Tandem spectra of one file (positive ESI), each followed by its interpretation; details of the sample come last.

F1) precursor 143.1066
55.018   18 "C3H3O+ loss of C5H12O", 55.055   100 "C4H7+ loss of C4H8O2", 57.070   20 "C4H9+ loss of C4H6O2", 69.034   29 "C4H5O+ loss of C4H10O", 69.070   79 "C5H9+ loss of C3H6O2", 72.081   23, 73.028   77 "C3H5O2+ loss of C5H10", 79.054   30 "C6H7+ loss of C2H8O2", 81.070   27 "C6H9+ loss of C2H6O2", 83.049   47 "C5H7O+ loss of C3H8O", 83.085   33 "C6H11+ loss of C2H4O2", 97.029   18, 97.065   22 "C6H9O+ loss of C2H6O", 97.101   22 "C7H13+ loss of CH2O2", 102.091   28, 107.086   23 "C8H11+ loss of 2 H2O", 125.096   29 "C8H13O+ loss of H2O", 143.107   53 "C8H15O2+ precursor"
-> Ion C8H15O2+, likely [M+H]+ of C8H14O2; structure open. Class: Lactones. Retention time: 0.1 min.
Possible structures for C8H14O2 [M+H]+ (probability): 0.21 gamma-Octanolactone, CCCCC1CCC(=O)O1 | 0.15 CCCC1CCCC(=O)O1 | 0.03 5-butan-2-yloxolan-2-one, CCC(C)C1CCC(=O)O1 | 0.61 none of these

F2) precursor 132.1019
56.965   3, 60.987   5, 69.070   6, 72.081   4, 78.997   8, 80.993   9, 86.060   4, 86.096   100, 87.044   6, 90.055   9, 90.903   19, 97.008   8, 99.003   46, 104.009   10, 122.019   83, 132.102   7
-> Ion C6H14NO2+, likely [M+H]+ of C6H13NO2; structure open. Some main peaks are unassigned, so the spectrum may be mixed. Retention time: 0.3 min.

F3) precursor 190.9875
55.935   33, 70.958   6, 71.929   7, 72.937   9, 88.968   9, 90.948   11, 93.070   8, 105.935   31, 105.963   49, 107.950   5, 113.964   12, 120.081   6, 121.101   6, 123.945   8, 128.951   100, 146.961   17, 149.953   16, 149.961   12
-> Reads as inorganic or metal-containing ion. Retention time: 0.3 min.

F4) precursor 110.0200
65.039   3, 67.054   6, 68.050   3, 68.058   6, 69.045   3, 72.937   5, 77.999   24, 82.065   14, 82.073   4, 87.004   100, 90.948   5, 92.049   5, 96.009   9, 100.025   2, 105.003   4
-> Formula: undetermined. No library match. Retention time: 1.2 min.

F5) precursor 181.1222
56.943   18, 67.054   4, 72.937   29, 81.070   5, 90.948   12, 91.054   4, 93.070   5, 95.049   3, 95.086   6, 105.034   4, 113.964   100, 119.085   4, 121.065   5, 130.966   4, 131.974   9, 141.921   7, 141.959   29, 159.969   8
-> Tentative composition C11H17O2+. May be an in-source fragment. Some main peaks are unassigned, so the spectrum may be mixed. Retention time: 2.3 min.

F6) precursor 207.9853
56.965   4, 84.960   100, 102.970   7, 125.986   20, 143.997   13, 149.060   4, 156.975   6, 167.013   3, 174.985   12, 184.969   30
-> Reads as inorganic or metal-containing ion. Retention time: 2.3 min.

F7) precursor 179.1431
67.054   11 "C5H7+", 73.028   9, 79.054   6 "C6H7+", 81.070   8 "C6H9+ loss of C6H10O", 84.960   25, 91.054   9 "C7H7+ loss of C5H12O", 95.086   11 "C7H11+ loss of C5H8O", 105.070   8 "C8H9+ loss of C4H10O", 119.086   11 "C9H11+ loss of C3H8O", 123.080   8 "C8H11O+ loss of C4H8", 133.101   9 "C10H13+ loss of C2H6O", 135.080   5 "C9H11O+ loss of C3H8", 136.022   7, 139.982   12, 155.976   8, 164.040   11, 167.977   9, 179.143   100 "C12H19O+ precursor"
-> Tentative composition C12H19O+. Retention time: 2.3 min.

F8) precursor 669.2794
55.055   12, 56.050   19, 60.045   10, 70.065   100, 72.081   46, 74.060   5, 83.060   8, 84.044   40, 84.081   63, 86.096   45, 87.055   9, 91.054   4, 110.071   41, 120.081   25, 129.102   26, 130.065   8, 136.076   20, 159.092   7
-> Low-mass fragments fit 136.076 C8H10NO+, 130.065 C9H8N+, 129.102 C6H13N2O+, 120.081 C8H10N+, 110.071 C5H8N3+, 87.055 C3H7N2O+, 86.096 C5H12N+, 84.081 C5H10N+, 84.044 C4H6NO+, 83.060 C4H7N2+, 72.081 C4H10N+, 70.065 C4H8N+, 60.045 C2H6NO+, 56.050 C3H6N+, 55.055 C4H7+. Commonly read as 136.076 (tyrosine immonium), 120.081 (phenylalanine immonium), 110.071 (histidine immonium), though other structures fit. Formula: undetermined. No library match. Retention time: 2.4 min.

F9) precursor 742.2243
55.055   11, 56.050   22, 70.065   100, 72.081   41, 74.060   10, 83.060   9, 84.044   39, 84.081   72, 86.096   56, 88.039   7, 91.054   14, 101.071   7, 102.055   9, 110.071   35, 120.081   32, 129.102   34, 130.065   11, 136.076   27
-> Low-mass fragments fit 136.076 C8H10NO+, 130.065 C9H8N+, 129.102 C6H13N2O+, 120.081 C8H10N+, 110.071 C5H8N3+, 102.055 C4H8NO2+, 101.071 C4H9N2O+, 91.054 C7H7+, 88.039 C3H6NO2+, 86.096 C5H12N+, 84.081 C5H10N+, 84.044 C4H6NO+, 83.060 C4H7N2+, 74.060 C3H8NO+, 72.081 C4H10N+, 70.065 C4H8N+, 56.050 C3H6N+, 55.055 C4H7+. Commonly read as 136.076 (tyrosine immonium), 120.081 (phenylalanine immonium), 110.071 (histidine immonium), though other structures fit. Tentative formulas, best first: C38H36N3O13+ (score 0.18, explains 100%). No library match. Retention time: 2.5 min.

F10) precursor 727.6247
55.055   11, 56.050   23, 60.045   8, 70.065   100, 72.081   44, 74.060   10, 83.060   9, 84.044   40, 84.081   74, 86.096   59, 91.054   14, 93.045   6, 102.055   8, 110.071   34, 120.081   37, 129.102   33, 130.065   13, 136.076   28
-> Low-mass fragments fit 136.076 C8H10NO+, 130.065 C9H8N+, 129.102 C6H13N2O+, 120.081 C8H10N+, 110.071 C5H8N3+, 102.055 C4H8NO2+, 93.045 C5H5N2+, 91.054 C7H7+, 86.096 C5H12N+, 84.081 C5H10N+, 84.044 C4H6NO+, 83.060 C4H7N2+, 74.060 C3H8NO+, 72.081 C4H10N+, 70.065 C4H8N+, 60.045 C2H6NO+, 56.050 C3H6N+, 55.055 C4H7+. Commonly read as 136.076 (tyrosine immonium), 120.081 (phenylalanine immonium), 110.071 (histidine immonium), though other structures fit. Formula: undetermined. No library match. Retention time: 2.5 min.

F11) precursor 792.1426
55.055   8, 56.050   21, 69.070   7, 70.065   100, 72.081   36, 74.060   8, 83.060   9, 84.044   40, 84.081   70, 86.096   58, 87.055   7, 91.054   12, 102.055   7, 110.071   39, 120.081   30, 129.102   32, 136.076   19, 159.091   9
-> Low-mass fragments fit 159.091 C10H11N2+, 136.076 C8H10NO+, 129.102 C6H13N2O+, 120.081 C8H10N+, 110.071 C5H8N3+, 102.055 C4H8NO2+, 91.054 C7H7+, 87.055 C3H7N2O+, 86.096 C5H12N+, 84.081 C5H10N+, 84.044 C4H6NO+, 83.060 C4H7N2+, 74.060 C3H8NO+, 72.081 C4H10N+, 70.065 C4H8N+, 69.070 C5H9+, 56.050 C3H6N+, 55.055 C4H7+. Commonly read as 136.076 (tyrosine immonium), 120.081 (phenylalanine immonium), 110.071 (histidine immonium), though other structures fit. Formula: undetermined. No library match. Retention time: 2.6 min.

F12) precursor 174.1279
56.965   4, 86.096   8 "C5H12N+ loss of C7H4", 99.003   4, 118.065   12 "C8H8N+ loss of C4H8", 122.019   11, 123.023   6, 128.107   3, 132.081   24 "C9H10N+ loss of C3H6", 132.955   3, 133.007   7, 145.088   4 "C10H11N+•", 146.060   7, 146.096   10 "C10H12N+ loss of C2H4", 150.014   7, 151.018   7, 158.097   3 "C11H12N+ loss of CH4", 159.104   8 "C11H13N+•", 174.128   100 "C12H16N+ precursor"
-> Ion C12H16N+, likely [M+H]+ of C12H15N; structure open. Retention time: 2.6 min.
Possible structures for C12H15N [M+H]+ (probability): 0.28 2,2,4-Trimethyl-1,2-dihydroquinoline, CC1=CC(C)(C)Nc2ccccc21 | 0.72 none of these

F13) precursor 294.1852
58.065   38 "C3H8N+", 67.054   11 "C5H7+", 81.070   8 "C6H9+", 91.054   66 "C7H7+", 105.070   37 "C8H9+", 117.070   38 "C9H9+", 155.086   11 "C12H11+", 156.991   38, 175.001   100, 191.085   22 "C15H11+", 198.018   11, 205.102   9 "C16H13+ loss of C4H11NO", 218.108   10, 233.133   74 "C18H17+ loss of C2H7NO", 252.974   27, 271.132   8, 276.137   9, 294.184   37 "C20H24NO+ precursor"
-> The ion is C20H24NO+. Class: Dibenzocycloheptenes. Retention time: 2.6 min.

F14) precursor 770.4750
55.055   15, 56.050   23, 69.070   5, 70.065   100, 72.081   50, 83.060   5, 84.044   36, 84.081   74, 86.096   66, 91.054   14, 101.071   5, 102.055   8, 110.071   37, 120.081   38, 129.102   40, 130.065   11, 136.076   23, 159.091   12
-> Low-mass fragments fit 159.091 C10H11N2+, 136.076 C8H10NO+, 130.065 C9H8N+, 129.102 C6H13N2O+, 120.081 C8H10N+, 110.071 C5H8N3+, 102.055 C4H8NO2+, 101.071 C4H9N2O+, 91.054 C7H7+, 86.096 C5H12N+, 84.081 C5H10N+, 84.044 C4H6NO+, 72.081 C4H10N+, 70.065 C4H8N+, 56.050 C3H6N+, 55.055 C4H7+. Commonly read as 136.076 (tyrosine immonium), 120.081 (phenylalanine immonium), 110.071 (histidine immonium), though other structures fit. Formula: undetermined. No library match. Retention time: 2.7 min.

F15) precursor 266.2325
57.070   8 "C4H9+", 59.049   100 "C3H7O+", 93.070   6 "C7H9+", 111.962   6, 154.189   5, 210.091   7, 242.229   6, 243.990   5
-> Tentative composition C13H32NO4+. This ion alone may not settle the call. Retention time: 2.7 min.

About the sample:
Instrument: Q Exactive
Study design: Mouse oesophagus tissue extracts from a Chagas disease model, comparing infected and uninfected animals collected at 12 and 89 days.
Method: Q Exactive, positive mode, ddMS2
Run type: blank
Dataset: Mice GIMap Oesophagus Positive
Repository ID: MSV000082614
